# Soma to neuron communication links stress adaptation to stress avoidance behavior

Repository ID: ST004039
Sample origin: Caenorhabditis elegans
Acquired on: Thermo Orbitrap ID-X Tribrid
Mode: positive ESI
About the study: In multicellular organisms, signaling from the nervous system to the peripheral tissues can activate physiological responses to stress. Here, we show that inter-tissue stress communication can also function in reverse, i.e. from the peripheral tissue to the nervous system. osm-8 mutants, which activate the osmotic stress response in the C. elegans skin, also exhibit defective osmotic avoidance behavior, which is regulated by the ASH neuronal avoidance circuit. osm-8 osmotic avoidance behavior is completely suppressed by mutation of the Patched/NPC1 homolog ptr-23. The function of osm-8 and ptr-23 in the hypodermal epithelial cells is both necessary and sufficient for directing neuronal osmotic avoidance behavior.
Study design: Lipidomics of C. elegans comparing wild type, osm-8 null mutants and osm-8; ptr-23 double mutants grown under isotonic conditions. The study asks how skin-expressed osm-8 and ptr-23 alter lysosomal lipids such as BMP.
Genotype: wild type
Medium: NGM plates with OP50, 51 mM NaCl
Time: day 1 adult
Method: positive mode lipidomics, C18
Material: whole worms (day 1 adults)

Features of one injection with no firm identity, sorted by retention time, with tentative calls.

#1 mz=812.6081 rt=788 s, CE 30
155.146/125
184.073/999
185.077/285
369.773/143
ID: Probably PC 38:4, C46H84NO8P, as [M+H]+. The selected precursor is its M+2 isotope peak. Estimated probability 0.84.

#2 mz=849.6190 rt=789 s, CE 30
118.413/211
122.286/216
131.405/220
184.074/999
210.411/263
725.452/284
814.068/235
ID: Best ion formula, uncertain: C49H87NO8P+. The selected precursor is its M+1 isotope peak.

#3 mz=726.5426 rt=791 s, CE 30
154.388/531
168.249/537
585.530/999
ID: The ion is C41H77NO7P+. This scan alone may not settle the call. Some main peaks are unassigned, so the spectrum may be mixed.
